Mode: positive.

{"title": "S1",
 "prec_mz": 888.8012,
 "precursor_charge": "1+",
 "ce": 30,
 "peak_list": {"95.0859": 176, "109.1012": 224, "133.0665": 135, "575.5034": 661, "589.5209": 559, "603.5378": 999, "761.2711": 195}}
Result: Ion formula C56H106NO6+; adduct and structure open. RT = 1333 s

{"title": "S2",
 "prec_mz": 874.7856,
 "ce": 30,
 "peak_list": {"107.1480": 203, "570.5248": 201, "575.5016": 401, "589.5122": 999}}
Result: Ion formula C55H104NO6+; adduct and structure open. RT = 1333 s

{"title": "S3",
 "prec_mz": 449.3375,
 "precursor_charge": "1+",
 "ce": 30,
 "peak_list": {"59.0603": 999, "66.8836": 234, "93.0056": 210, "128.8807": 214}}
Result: Ion formula probably C26H45N2O4+. A better scan would help confirm this. RT = 1334 s.
Assigned peaks: m/z 59.0603 C2H7N2+

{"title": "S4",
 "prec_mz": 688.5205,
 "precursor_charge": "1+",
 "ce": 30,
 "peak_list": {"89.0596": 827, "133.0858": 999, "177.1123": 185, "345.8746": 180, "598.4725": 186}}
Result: [M+NH4]+ of C34H70O12; a weak lead is CCCCCCCCCCCCOCCOCCOCCOCCOCCOCCOCCOCCOCCOCCOCCO or something close to it. Class: Organooxygen compounds. RT = 1334 s.
Structure candidates for C34H70O12 [M+NH4]+, most likely first: CCCCCCCCCCCCOCCOCCOCCOCCOCCOCCOCCOCCOCCOCCOCCO 0.68; none of these 0.32
Assigned peaks: m/z 89.0596 C4H9O2+; m/z 133.0858 C6H13O3+; m/z 177.1123 C8H17O4+

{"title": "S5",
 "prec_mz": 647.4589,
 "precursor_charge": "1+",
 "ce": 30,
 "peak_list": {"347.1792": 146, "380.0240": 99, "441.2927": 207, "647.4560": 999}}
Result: Ion formula probably C42H64O3P+. RT = 1334 s

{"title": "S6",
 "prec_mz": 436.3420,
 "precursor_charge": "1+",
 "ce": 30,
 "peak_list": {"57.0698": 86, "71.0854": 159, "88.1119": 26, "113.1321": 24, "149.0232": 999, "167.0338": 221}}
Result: C26H46NO4+; most likely C26H42O4 as [M+NH4]+. No structure assigned. Class: Benzene and substituted derivatives. RT = 1334 s.
Structure candidates for C26H42O4 [M+NH4]+, most likely first: Dinonyl phthalate, CCCCCCCCCOC(=O)c1ccccc1C(=O)OCCCCCCCCC 0.11; Octyl decyl phthalate, CCCCCCCCCCOC(=O)c1ccccc1C(=O)OCCCCCCCC 0.05; 1-O-heptyl 2-O-undecyl benzene-1,2-dicarboxylate, CCCCCCCCCCCOC(=O)c1ccccc1C(=O)OCCCCCCC 0.04; bis(2-ethylheptyl) benzene-1,2-dicarboxylate, CCCCCC(CC)COC(=O)c1ccccc1C(=O)OCC(CC)CCCCC 0.03; none of these 0.77
Assigned peaks: m/z 57.0698 C4H9+; m/z 71.0854 C5H11+; m/z 149.0232 C8H5O3+; m/z 167.0338 C8H7O4+

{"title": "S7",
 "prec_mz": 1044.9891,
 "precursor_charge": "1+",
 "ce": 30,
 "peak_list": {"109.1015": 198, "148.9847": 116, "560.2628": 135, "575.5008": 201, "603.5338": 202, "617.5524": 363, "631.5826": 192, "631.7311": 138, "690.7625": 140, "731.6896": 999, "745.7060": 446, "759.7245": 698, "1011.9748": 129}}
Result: Ion formula probably C67H130NO6+. RT = 1334 s.
Assigned peaks: m/z 109.1015 C8H13+; m/z 575.5008 C37H67O4+; m/z 603.5338 C39H71O4+; m/z 731.6896 C48H91O4+; m/z 745.7060 C49H93O4+

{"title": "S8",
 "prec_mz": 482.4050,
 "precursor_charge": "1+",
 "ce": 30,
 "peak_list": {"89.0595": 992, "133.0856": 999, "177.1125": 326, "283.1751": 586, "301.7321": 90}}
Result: [M+NH4]+ of C25H52O7; a weak lead is CCCCCCCCCCCCCOCCOCCOCCOCCOCCOCCO or something close to it. Class: Organooxygen compounds. RT = 1334 s.
Structure candidates for C25H52O7 [M+NH4]+, most likely first: CCCCCCCCCCCCCOCCOCCOCCOCCOCCOCCO 0.32; none of these 0.68
Assigned peaks: m/z 283.1751 C12H27O7+ (loss of C13H29N)

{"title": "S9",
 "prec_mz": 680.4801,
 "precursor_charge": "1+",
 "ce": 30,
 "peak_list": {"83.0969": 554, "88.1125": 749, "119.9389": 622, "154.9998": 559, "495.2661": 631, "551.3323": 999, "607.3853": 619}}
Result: Ion formula probably C42H67NO4P+. A better scan would help confirm this. RT = 1334 s

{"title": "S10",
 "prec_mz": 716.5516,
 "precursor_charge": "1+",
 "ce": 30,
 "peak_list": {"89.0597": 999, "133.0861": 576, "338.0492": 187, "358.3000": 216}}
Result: C36H78NO12+; most likely C36H74O12 as [M+NH4]+. No structure assigned. RT = 1335 s.
Assigned peaks: m/z 89.0597 C4H9O2+; m/z 133.0861 C6H13O3+

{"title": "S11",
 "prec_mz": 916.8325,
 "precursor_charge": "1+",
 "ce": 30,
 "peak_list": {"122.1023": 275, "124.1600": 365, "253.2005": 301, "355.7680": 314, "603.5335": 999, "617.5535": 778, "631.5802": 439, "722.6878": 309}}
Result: C58H110NO6+; most likely C58H106O6 as [M+NH4]+. No structure assigned. RT = 1335 s

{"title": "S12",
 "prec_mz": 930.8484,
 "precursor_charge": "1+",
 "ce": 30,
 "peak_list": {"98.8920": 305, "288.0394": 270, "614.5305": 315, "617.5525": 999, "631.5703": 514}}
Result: Ion formula probably C59H112NO6+. A better scan would help confirm this. RT = 1335 s

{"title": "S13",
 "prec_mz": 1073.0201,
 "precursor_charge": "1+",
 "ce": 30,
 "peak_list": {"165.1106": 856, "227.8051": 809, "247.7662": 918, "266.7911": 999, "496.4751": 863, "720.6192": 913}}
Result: Ion formula C69H134NO6+; adduct and structure open. A better scan would help confirm this. Much of the strong signal is not assigned to this ion. RT = 1335 s

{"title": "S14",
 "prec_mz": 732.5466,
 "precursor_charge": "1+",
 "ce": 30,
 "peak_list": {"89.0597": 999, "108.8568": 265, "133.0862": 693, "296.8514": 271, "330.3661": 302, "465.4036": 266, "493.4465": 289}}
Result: Ion formula probably C36H78NO13+. RT = 1335 s.
Structure candidates for C36H74O13 [M+NH4]+, most likely first: CCCCCCCCCCCCOCCOCCOCCOCCOCCOCCOCCOCCOCCOCCOCCOCCO 0.23; none of these 0.77
Assigned peaks: m/z 89.0597 C4H9O2+; m/z 133.0862 C6H13O3+

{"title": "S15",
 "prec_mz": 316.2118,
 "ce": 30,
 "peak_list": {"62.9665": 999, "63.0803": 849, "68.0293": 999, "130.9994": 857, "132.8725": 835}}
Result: Ion formula probably C16H30NO5+. A better scan would help confirm this. Much of the strong signal is not assigned to this ion. RT = 1335 s

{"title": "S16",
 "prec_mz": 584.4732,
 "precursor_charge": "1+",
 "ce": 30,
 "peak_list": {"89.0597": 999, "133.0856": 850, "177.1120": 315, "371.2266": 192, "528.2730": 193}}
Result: [M+NH4]+ of C30H62O9; a weak lead is CCCCCCCCCCCCCCOCCOCCOCCOCCOCCOCCOCCOCCO or something close to it. Class: Organooxygen compounds. RT = 1336 s.
Structure candidates for C30H62O9 [M+NH4]+, most likely first: CCCCCCCCCCCCCCOCCOCCOCCOCCOCCOCCOCCOCCO 0.60; none of these 0.40
Assigned peaks: m/z 89.0597 C4H9O2+; m/z 133.0856 C6H13O3+; m/z 177.1120 C8H17O4+; m/z 371.2266 C16H35O9+

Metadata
Sample origin: Caenorhabditis elegans
MS platform: Thermo Orbitrap ID-X Tribrid
Study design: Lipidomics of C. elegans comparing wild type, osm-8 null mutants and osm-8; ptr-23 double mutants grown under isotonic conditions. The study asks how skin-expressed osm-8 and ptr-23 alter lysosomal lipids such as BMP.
Sample metadata: time: day 1 adult; material: whole worms (day 1 adults); medium: NGM plates with OP50, 51 mM NaCl; method: positive mode lipidomics, C18; genotype: osm-8(dr170) ptr-23(dr180) double mutant
Dataset: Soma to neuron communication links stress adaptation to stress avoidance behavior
